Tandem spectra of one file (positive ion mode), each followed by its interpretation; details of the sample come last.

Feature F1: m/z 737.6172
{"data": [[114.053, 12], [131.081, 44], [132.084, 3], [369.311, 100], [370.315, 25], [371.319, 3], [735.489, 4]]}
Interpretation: Ion formula probably C42H81N4O6+. Eluted at 400 s.
Peaks: 131.081 C5H11N2O2+ | 369.311 C21H41N2O3+

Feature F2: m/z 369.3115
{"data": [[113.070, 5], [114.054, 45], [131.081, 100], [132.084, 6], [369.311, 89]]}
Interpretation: Composition C21H41N2O3+; not identified further. A better scan would help confirm this. Eluted at 401 s.
Ranked candidates for C21H40N2O3 [M+H]+: N-[3-(oxaldehydoylamino)propyl]hexadecanamide, CCCCCCCCCCCCCCCC(=O)NCCCNC(=O)C=O (15%) | none of these (85%)
Peaks: 113.070 C5H9N2O+ | 131.081 C5H11N2O2+ | 369.311 precursor

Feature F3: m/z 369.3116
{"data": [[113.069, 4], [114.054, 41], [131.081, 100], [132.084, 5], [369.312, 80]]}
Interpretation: Likely formula C21H40N2O3 ([M+H]+, ion C21H41N2O3+). Eluted at 402 s.
Ranked candidates for C21H40N2O3 [M+H]+: CCCCCCCCCCCCCCCC(=O)NCCN1CCOC1=O (in silico) (19%) | none of these (81%)
Peaks: 131.081 C5H11N2O2+ | 369.312 precursor

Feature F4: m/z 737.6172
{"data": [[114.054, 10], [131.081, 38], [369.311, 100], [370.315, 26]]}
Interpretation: Ion formula probably C42H81N4O6+. Eluted at 402 s.
Peaks: 114.054 C5H8NO2+ | 131.081 C5H11N2O2+ | 369.311 C21H41N2O3+

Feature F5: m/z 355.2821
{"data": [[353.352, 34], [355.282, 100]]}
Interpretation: Composition C19H40NaO4+; not identified further. Another ion of the same compound would help confirm this. Eluted at 404 s.

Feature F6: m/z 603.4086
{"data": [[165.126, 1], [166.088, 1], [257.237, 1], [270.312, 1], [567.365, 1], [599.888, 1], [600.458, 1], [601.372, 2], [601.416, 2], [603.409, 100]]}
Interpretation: Ion formula probably C30H60NaO10+. Another ion of the same compound would help confirm this. Eluted at 404 s.

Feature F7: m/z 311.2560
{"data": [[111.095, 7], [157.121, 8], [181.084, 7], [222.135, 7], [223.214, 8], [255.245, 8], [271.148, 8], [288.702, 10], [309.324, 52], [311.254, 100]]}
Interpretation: Composition C17H36NaO3+; not identified further. Another ion of the same compound would help confirm this. Eluted at 405 s.

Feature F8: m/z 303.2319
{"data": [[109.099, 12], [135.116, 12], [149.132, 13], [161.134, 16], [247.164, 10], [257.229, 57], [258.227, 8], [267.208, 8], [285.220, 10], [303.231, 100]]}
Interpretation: Composition C20H31O2+; not identified further. Eluted at 406 s.

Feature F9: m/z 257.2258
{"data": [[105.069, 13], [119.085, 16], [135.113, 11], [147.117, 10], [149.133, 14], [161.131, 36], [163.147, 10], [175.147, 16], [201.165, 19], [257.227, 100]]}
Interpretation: Ion formula probably C19H29+. Eluted at 406 s.
Peaks: 119.085 C9H11+ | 147.117 C11H15+ | 149.133 C11H17+ | 161.131 C12H17+ loss of C7H12 | 163.147 C12H19+ loss of C7H10 | 175.147 C13H19+ loss of C6H10 | 257.227 precursor

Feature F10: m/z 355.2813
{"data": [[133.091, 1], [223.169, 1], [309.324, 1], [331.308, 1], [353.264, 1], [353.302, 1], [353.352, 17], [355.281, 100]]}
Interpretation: Ion formula probably C19H40NaO4+. Another ion of the same compound would help confirm this. Eluted at 409 s.

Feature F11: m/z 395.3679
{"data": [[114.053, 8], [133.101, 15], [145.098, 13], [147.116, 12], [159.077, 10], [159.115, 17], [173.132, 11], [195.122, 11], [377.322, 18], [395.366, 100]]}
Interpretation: Composition C29H47+; not identified further. A better scan would help confirm this. Eluted at 410 s.

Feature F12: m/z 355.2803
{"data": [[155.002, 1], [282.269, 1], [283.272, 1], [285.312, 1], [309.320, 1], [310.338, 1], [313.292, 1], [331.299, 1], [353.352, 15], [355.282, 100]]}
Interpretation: Ion formula probably C19H40NaO4+. Another ion of the same compound would help confirm this. Eluted at 410 s.

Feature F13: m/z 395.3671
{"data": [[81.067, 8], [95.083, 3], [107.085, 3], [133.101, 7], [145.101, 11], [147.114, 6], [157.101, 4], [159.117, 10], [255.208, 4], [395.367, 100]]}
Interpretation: Ion formula probably C29H47+. Eluted at 411 s.

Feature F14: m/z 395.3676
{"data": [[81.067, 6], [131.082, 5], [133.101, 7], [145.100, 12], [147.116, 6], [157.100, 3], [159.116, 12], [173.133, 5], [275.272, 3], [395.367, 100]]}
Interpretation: Composition C29H47+; not identified further. A better scan would help confirm this. Eluted at 412 s.
Peaks: 133.101 C10H13+ | 145.100 C11H13+ | 147.116 C11H15+ | 157.100 C12H13+ | 159.116 C12H15+ | 173.133 C13H17+ | 275.272 C20H35+ | 395.367 precursor

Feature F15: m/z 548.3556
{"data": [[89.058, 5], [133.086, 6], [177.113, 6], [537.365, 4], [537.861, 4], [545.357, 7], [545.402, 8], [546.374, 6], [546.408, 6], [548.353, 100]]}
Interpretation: Low-mass fragments fit 133.086 C6H13O3+. Possible markers: 133.086 (polyethylene glycol unit). Eluted at 412 s.

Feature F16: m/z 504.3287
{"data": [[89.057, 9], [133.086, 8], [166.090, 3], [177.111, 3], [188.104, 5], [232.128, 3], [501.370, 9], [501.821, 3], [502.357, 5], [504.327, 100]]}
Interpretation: Low-mass fragments fit 133.086 C6H13O3+. Possible markers: 133.086 (polyethylene glycol unit). Eluted at 414 s.

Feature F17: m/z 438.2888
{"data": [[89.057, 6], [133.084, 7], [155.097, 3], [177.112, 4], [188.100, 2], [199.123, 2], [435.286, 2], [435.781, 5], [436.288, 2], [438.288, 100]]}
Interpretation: Unassigned. Eluted at 417 s.

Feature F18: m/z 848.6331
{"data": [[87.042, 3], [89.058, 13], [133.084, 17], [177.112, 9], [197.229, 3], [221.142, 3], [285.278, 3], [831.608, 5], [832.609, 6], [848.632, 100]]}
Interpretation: Ion formula probably C42H90NO15+. A better scan would help confirm this. Eluted at 417 s.

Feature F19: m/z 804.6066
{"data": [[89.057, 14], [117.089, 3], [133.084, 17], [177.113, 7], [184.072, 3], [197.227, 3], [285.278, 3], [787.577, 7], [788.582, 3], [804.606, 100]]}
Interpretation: Ion formula probably C40H86NO14+. A better scan would help confirm this. Eluted at 418 s.

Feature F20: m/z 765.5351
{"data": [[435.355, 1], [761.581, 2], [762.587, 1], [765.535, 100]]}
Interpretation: Ion formula probably C38H78NaO13+. Another ion of the same compound would help confirm this. Eluted at 419 s.

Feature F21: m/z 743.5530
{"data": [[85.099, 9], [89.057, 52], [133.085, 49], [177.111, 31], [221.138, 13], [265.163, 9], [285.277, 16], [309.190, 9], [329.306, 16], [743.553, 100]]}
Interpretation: Ion formula probably C38H79O13+. A better scan would help confirm this. Eluted at 420 s.
Ranked candidates for C38H78O13 [M+H]+: CCCCCCCCCCCCCCOCCOCCOCCOCCOCCOCCOCCOCCOCCOCCOCCOCCO (14%) | none of these (86%)
Peaks: 133.085 C6H13O3+ | 177.111 C8H17O4+ | 221.138 C10H21O5+ | 265.163 C12H25O6+ | 309.190 C14H29O7+ | 743.553 precursor

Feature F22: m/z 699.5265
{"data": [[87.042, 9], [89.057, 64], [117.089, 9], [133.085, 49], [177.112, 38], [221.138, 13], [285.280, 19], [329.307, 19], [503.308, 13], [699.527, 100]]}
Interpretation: Ion formula probably C36H75O12+. A better scan would help confirm this. Eluted at 422 s.

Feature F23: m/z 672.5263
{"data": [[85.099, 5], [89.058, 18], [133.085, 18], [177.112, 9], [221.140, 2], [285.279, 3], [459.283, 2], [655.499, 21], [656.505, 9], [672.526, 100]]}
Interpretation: Ion formula probably C34H74NO11+. A better scan would help confirm this. Eluted at 422 s.

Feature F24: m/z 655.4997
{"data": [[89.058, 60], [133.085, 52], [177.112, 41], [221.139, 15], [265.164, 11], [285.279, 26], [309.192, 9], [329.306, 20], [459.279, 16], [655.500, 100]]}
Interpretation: Likely formula C34H70O11 ([M+H]+, ion C34H71O11+). Eluted at 422 s.
Ranked candidates for C34H70O11 [M+H]+: CCCCCCCCCCCCCCOCCOCCOCCOCCOCCOCCOCCOCCOCCOCCO (47%) | none of these (53%)
Peaks: 133.085 C6H13O3+ | 177.112 C8H17O4+ | 265.164 C12H25O6+ | 285.279 C18H37O2+ | 329.306 C20H41O3+ | 459.279 C20H43O11+ | 655.500 precursor

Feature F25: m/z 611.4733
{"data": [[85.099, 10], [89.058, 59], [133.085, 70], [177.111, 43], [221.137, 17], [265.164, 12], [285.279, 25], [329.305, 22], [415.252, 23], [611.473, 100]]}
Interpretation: Likely CCCCCCCCCCCCCCOCCOCCOCCOCCOCCOCCOCCOCCOCCO or a close isomer (C32H66O10, [M+H]+). Eluted at 423 s.
Ranked candidates for C32H66O10 [M+H]+: CCCCCCCCCCCCCCOCCOCCOCCOCCOCCOCCOCCOCCOCCO (72%) | none of these (28%)
Peaks: 133.085 C6H13O3+ | 177.111 C8H17O4+ | 221.137 C10H21O5+ | 265.164 C12H25O6+ | 285.279 C18H37O2+ | 329.305 C20H41O3+ | 415.252 C18H39O10+ | 611.473 precursor

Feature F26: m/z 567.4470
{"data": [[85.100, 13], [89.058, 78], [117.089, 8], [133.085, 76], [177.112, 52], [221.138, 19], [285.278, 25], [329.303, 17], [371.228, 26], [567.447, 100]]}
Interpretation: Likely formula C30H62O9 ([M+H]+, ion C30H63O9+). Eluted at 424 s.
Ranked candidates for C30H62O9 [M+H]+: CCCCCCCCCCCCCCOCCOCCOCCOCCOCCOCCOCCOCCO (49%) | none of these (51%)
Peaks: 133.085 C6H13O3+ | 177.112 C8H17O4+ | 221.138 C10H21O5+ | 285.278 C18H37O2+ | 329.303 C20H41O3+ | 371.228 C16H35O9+ | 567.447 precursor

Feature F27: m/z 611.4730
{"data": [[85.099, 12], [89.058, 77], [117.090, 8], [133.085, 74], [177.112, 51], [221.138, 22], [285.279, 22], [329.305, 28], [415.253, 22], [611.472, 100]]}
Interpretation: Composition C32H67O10+; not identified further. Eluted at 424 s.
Peaks: 117.090 C6H13O2+ | 133.085 C6H13O3+ | 177.112 C8H17O4+ | 221.138 C10H21O5+ | 285.279 C18H37O2+ | 329.305 C20H41O3+ | 415.253 C18H39O10+ | 611.472 precursor

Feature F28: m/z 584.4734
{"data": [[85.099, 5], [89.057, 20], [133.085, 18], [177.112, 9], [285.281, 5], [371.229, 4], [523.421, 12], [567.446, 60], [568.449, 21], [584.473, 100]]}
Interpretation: [M+NH4]+ of C30H62O9; a weak lead is CCCCCCCCCCCCCCOCCOCCOCCOCCOCCOCCOCCOCCO or something close to it. A better scan would help confirm this. Eluted at 425 s.
Ranked candidates for C30H62O9 [M+NH4]+: CCCCCCCCCCCCCCOCCOCCOCCOCCOCCOCCOCCOCCO (62%) | none of these (38%)
Peaks: 133.085 C6H13O3+ | 177.112 C8H17O4+ | 523.421 C28H59O8+ loss of C2H7NO | 567.446 C30H63O9+ loss of NH3 | 584.473 precursor

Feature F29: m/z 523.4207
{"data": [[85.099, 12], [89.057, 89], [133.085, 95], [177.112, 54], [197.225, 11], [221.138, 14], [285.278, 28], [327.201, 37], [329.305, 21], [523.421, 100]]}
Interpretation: Likely formula C28H58O8 ([M+H]+, ion C28H59O8+). A better scan would help confirm this. Eluted at 426 s.
Ranked candidates for C28H58O8 [M+H]+: CCCCCCCCCCCCCCOCCOCCOCCOCCOCCOCCOCCO (35%) | CCCCCCCCOCCOCCOCCOCCOCCOCCOCCOCCCCCC (4%) | none of these (61%)
Peaks: 197.225 C14H29+ | 285.278 C18H37O2+ | 327.201 C14H31O8+ | 329.305 C20H41O3+ | 523.421 precursor

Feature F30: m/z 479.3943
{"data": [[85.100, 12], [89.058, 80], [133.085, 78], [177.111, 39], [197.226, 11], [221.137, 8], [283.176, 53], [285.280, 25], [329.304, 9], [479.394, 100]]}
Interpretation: Likely formula C26H54O7 ([M+H]+, ion C26H55O7+). A better scan would help confirm this. Eluted at 427 s.
Ranked candidates for C26H54O7 [M+H]+: 3,6,9,12,15,18-Hexaoxadotriacontan-1-ol, CCCCCCCCCCCCCCOCCOCCOCCOCCOCCOCCO (18%) | CCCCCCCCCCOCCOCCOCCOCCOCCOCCCCCCO (3%) | none of these (79%)
Peaks: 197.226 C14H29+ | 283.176 C12H27O7+ | 329.304 C20H41O3+ | 479.394 precursor
